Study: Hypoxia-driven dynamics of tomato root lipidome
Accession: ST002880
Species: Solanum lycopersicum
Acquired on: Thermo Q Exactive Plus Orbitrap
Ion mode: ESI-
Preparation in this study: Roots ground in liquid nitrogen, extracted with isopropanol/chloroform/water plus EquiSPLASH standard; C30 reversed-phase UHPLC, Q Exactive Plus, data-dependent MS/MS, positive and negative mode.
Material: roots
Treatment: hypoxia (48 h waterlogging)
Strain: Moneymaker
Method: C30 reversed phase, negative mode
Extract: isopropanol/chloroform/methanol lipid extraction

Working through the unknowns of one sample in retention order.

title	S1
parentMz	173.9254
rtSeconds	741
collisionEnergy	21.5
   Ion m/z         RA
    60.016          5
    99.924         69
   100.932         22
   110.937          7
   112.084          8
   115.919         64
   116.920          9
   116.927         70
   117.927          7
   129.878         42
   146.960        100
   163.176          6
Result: Likely inorganic or metal-containing ion.

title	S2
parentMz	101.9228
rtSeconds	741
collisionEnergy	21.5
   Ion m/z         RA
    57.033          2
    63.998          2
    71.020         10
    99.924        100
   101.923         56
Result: Likely inorganic or metal-containing ion. The spectrum may be mixed.

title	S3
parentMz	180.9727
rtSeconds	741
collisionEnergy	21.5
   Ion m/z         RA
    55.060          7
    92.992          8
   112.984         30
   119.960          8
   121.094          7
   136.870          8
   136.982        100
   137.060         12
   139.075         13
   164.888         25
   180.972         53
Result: Likely inorganic or metal-containing ion.

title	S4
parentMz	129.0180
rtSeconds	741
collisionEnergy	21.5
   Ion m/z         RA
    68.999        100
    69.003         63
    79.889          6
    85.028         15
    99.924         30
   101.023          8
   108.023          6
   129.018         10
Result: Likely inorganic or metal-containing ion. A better scan would help confirm this. The spectrum may be mixed.

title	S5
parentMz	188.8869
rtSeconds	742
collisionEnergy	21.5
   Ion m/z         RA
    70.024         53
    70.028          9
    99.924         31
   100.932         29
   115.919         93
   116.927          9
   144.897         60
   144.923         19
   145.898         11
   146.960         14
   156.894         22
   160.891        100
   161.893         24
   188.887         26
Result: Likely inorganic or metal-containing ion.

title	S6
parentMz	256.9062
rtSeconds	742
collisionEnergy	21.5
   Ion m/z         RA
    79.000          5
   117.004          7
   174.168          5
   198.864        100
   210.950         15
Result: Likely inorganic or metal-containing ion. A better scan would help confirm this.

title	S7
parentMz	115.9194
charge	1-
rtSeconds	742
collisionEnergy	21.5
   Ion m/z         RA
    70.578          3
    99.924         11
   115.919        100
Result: Likely inorganic or metal-containing ion. A better scan would help confirm this.

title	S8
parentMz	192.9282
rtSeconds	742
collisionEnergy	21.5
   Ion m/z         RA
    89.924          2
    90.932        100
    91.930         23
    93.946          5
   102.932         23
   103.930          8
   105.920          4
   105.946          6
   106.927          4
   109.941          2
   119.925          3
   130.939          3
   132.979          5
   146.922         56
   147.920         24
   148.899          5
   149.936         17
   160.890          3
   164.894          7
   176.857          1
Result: Likely inorganic or metal-containing ion.
